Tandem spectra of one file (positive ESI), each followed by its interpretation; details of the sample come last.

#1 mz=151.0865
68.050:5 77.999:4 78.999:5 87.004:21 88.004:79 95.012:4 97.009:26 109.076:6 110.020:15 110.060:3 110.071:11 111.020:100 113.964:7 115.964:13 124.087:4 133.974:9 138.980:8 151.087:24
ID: Ion formula probably C8H11N2O+. Some main peaks are unassigned, so the spectrum may be mixed. Observed at 9.5 min.

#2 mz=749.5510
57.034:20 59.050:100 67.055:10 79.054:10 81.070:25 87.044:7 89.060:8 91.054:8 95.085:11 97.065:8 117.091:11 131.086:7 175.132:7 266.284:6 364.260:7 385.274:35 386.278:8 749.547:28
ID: Low-mass fragments fit 131.086 C10H11+, 117.091 C6H13O2+, 97.065 C6H9O+, 95.085 C7H11+, 91.054 C7H7+, 89.060 C4H9O2+, 87.044 C4H7O2+, 81.070 C6H9+, 79.054 C6H7+, 67.055 C5H7+, 59.050 C3H7O+, 57.034 C3H5O+. Candidate ion formulas, none certain: C51H73O4+ 0.32; C39H77N2O11+ 0.27. Observed at 9.5 min.

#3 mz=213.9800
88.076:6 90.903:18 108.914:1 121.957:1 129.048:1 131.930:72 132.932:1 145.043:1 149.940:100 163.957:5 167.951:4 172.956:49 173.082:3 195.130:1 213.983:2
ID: Likely inorganic or metal-containing ion. Observed at 9.5 min.

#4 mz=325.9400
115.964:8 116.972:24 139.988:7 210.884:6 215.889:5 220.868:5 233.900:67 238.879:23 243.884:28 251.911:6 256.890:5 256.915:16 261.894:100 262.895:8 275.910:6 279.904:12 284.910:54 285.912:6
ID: Likely inorganic or metal-containing ion. Observed at 9.6 min.

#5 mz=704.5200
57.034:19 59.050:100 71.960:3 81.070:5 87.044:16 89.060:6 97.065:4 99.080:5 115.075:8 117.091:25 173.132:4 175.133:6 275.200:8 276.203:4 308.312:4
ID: Candidate ion formulas, none certain: C38H75NO8P+ 0.65. If right, neutral C38H74NO8P, [M+H]+. If C38H75NO8P+: main product ions: 275.200 C18H27O2+, 175.133 C9H19O3+, 173.132 C13H17+, 117.091 C6H13O2+, 115.075 C6H11O2+, 99.080 C6H11O+, 87.044 C4H7O2+, 81.070 C6H9+, 59.050 C3H7O+, 57.034 C3H5O+. Observed at 9.6 min.

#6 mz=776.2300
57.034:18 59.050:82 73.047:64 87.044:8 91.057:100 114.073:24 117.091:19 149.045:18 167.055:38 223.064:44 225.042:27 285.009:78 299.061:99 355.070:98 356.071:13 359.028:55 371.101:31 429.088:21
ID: Likely siloxane background ion. Observed at 9.6 min.

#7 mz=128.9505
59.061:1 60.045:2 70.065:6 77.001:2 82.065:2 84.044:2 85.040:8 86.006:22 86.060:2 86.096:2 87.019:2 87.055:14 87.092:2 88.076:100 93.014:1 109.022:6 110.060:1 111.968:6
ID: Not annotated. Observed at 9.6 min.

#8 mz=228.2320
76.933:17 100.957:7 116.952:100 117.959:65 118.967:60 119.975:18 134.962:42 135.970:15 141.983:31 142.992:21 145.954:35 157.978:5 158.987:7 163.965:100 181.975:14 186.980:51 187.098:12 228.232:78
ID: Likely inorganic or metal-containing ion. Observed at 9.5 min.

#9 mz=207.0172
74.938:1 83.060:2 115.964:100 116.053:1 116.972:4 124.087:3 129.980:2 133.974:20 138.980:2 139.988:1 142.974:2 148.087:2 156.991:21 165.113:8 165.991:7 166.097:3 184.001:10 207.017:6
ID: Likely inorganic or metal-containing ion. This scan alone may not settle the call. Observed at 9.5 min.

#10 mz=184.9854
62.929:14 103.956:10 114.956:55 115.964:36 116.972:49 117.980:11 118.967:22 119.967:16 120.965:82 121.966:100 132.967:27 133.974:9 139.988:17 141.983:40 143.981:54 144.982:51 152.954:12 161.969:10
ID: Likely inorganic or metal-containing ion. Observed at 9.5 min.

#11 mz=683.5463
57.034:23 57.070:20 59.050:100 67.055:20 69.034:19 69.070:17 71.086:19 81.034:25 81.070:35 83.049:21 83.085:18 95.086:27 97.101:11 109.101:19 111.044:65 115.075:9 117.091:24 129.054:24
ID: Candidate ion formulas, none certain: C40H75O8+ 0.69. If right, neutral C40H74O8, [M+H]+. If C40H75O8+: main product ions: 129.054 C6H9O3+, 117.091 C6H13O2+, 115.075 C6H11O2+, 111.044 C6H7O2+, 109.101 C8H13+, 97.101 C7H13+, 95.086 C7H11+, 83.085 C6H11+, 83.049 C5H7O+, 81.070 C6H9+, 81.034 C5H5O+, 71.086 C5H11+, 69.070 C5H9+, 69.034 C4H5O+, 67.055 C5H7+, 59.050 C3H7O+, 57.070 C4H9+, 57.034 C3H5O+. Observed at 9.5 min.

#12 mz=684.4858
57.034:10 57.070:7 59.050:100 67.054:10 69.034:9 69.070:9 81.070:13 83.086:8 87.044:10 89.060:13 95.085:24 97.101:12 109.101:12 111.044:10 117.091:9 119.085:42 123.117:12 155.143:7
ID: Low-mass fragments fit 155.143 C10H19O+, 123.117 C9H15+, 119.085 C9H11+, 117.091 C6H13O2+, 111.044 C6H7O2+, 109.101 C8H13+, 97.101 C7H13+, 95.085 C7H11+, 89.060 C4H9O2+, 87.044 C4H7O2+, 83.086 C6H11+, 81.070 C6H9+, 69.070 C5H9+, 69.034 C4H5O+, 67.054 C5H7+, 59.050 C3H7O+, 57.070 C4H9+, 57.034 C3H5O+. Candidate ion formulas, none certain: C38H70NO7S+ 0.25; C41H66NO7+ 0.19. Observed at 9.6 min.

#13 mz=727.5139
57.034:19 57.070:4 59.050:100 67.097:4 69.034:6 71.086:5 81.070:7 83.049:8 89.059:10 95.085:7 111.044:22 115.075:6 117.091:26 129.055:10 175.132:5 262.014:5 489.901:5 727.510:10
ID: Candidate ion formulas, none certain: C44H71O8+ 0.80. If right, neutral C44H70O8, [M+H]+. If C44H71O8+: assigned ions: 175.132 C9H19O3+, 129.055 C6H9O3+, 117.091 C6H13O2+, 115.075 C6H11O2+, 111.044 C6H7O2+, 95.085 C7H11+, 83.049 C5H7O+, 81.070 C6H9+, 71.086 C5H11+, 69.034 C4H5O+, 59.050 C3H7O+, 57.034 C3H5O+. Observed at 9.6 min.

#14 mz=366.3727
55.055:35[C4H7+] 57.070:72[C4H9+] 69.070:89[C5H9+] 71.086:47[C5H11+] 81.070:55[C6H9+] 83.086:100[C6H11+] 85.101:28[C6H13+] 95.086:68[C7H11+] 97.101:99[C7H13+] 109.101:35[C8H13+] 111.117:48[C8H15+] 121.101:35[C9H13+] 123.117:31[C9H15+] 135.117:45[C10H15+] 149.132:31[C11H17+] 331.335:42[C24H43+ (loss of H2O + NH3)] 349.347:44[C24H45O+ (loss of NH3)] 366.374:91[C24H48NO+ precursor]
ID: Ion C24H48NO+, likely [M+H]+ of C24H47NO; structure open. Class: Fatty Acyls. Observed at 9.5 min.

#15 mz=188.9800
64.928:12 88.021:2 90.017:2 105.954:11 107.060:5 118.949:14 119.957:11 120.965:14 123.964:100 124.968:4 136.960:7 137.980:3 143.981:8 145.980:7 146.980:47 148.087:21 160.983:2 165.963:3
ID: Likely inorganic or metal-containing ion. Observed at 9.6 min.

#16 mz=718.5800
57.034:18[C3H5O+] 59.050:100[C3H7O+] 69.034:3 81.034:3 81.070:6[C6H9+] 87.044:7[C4H7O2+] 89.060:7 95.085:4 101.060:5[C5H9O2+] 111.044:13[C6H7O2+] 115.075:6[C6H11O2+] 117.091:21[C6H13O2+] 129.055:4[C6H9O3+] 133.086:7 193.121:5[C12H17O2+] 231.870:4 655.777:4 704.317:4
ID: Ion formula probably C40H80NO9+. This scan alone may not settle the call. Observed at 9.5 min.

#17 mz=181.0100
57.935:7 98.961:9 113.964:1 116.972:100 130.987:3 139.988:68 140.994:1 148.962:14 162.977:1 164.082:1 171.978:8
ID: Likely inorganic or metal-containing ion. Observed at 9.5 min.

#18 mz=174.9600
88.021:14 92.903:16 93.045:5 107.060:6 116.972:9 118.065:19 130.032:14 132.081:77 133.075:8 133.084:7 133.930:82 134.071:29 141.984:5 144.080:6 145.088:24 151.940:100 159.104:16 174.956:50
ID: Likely inorganic or metal-containing ion. This scan alone may not settle the call. Observed at 9.6 min.

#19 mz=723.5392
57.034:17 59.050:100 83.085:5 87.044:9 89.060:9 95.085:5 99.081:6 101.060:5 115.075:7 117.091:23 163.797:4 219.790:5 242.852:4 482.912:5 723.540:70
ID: Candidate ion formulas, none certain: C42H75O9+ 0.81. If right, neutral C42H74O9, [M+H]+. If C42H75O9+: fragments: 117.091 C6H13O2+, 115.075 C6H11O2+, 101.060 C5H9O2+, 99.081 C6H11O+, 95.085 C7H11+, 87.044 C4H7O2+, 83.085 C6H11+, 59.050 C3H7O+, 57.034 C3H5O+. Observed at 9.5 min.

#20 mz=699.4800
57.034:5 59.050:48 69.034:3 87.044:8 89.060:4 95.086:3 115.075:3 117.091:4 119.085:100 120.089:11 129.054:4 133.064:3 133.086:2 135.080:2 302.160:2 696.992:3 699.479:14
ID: Low-mass fragments fit 119.085 C9H11+, 87.044 C4H7O2+, 59.050 C3H7O+. Observed at 9.6 min.

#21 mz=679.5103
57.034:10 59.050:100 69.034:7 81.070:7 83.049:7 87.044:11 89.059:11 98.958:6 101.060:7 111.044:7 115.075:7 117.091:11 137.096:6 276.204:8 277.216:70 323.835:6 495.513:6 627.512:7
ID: Candidate ion formulas, none certain: C35H71N2O10+ 0.52. If right, neutral C35H67NO10, [M+NH4]+. If C35H71N2O10+: fragments: 495.513 C33H67O2+, 277.216 C18H29O2+, 137.096 C9H13O+, 117.091 C6H13O2+, 115.075 C6H11O2+, 111.044 C6H7O2+, 101.060 C5H9O2+, 87.044 C4H7O2+, 83.049 C5H7O+, 81.070 C6H9+, 69.034 C4H5O+, 59.050 C3H7O+, 57.034 C3H5O+. Observed at 9.6 min.

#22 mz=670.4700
57.034:8[C3H5O+] 57.070:5[C4H9+] 59.050:100[C3H7O+] 81.070:6[C6H9+] 85.896:7 87.044:8[C4H7O2+] 87.963:6 89.060:12 109.101:9[C8H13+] 117.091:25[C6H13O2+] 119.085:38[C9H11+] 123.118:7 133.086:7 146.937:6 202.044:9
ID: Ion formula probably C40H64NO7+. This scan alone may not settle the call. Observed at 9.5 min.

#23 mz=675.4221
57.034:7[C3H5O+] 59.050:100[C3H7O+] 87.044:6[C4H7O2+] 89.060:10 111.043:7[C6H7O2+] 117.091:11[C6H13O2+] 136.141:7 174.136:6 175.132:7[C9H19O3+] 540.669:7 571.733:8 675.417:11[C40H60NaO7+ precursor]
ID: Ion formula probably C40H60NaO7+. This ion alone may not settle the call. Observed at 9.6 min.

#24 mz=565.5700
57.070:4[C4H9+] 71.086:5[C5H11+] 95.085:7[C7H11+] 190.807:5 251.197:5 281.295:30[C18H37N2+] 282.278:100[C18H36NO+] 299.305:20[C18H39N2O+] 309.326:30[C20H41N2+] 310.309:95 311.314:8 327.336:21[C20H43N2O+] 334.971:4 338.211:5 342.800:5 347.909:4 378.215:5 500.779:5
ID: [M+H]+ of C36H72N2O2; probably N-[2-(hexadecanoylamino)ethyl]octadecanamide, CCCCCCCCCCCCCCCCCC(=O)NCCNC(=O)CCCCCCCCCCCCCCC or a near isomer. Class: Fatty Acyls. Observed at 9.6 min.
Chance of each structure for C36H72N2O2 [M+H]+: N-[2-(hexadecanoylamino)ethyl]octadecanamide, CCCCCCCCCCCCCCCCCC(=O)NCCNC(=O)CCCCCCCCCCCCCCC, p=0.73 | none of these, p=0.27

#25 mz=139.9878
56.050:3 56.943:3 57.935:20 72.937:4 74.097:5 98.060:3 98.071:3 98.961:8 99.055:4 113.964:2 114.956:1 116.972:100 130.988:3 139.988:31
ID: Likely inorganic or metal-containing ion. This scan alone may not settle the call. Observed at 9.5 min.

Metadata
Organism or sample type: Mus musculus
MS platform: Q Exactive
Study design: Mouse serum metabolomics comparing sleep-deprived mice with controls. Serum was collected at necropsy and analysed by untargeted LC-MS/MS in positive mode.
This injection: strain: C57BL/6N; treatment: control (no sleep deprivation); extract: methanol-water (4:1); method: C18 reverse phase, positive mode, Q Exactive; material: serum; health: healthy
Dataset: ONR Primary - plasma
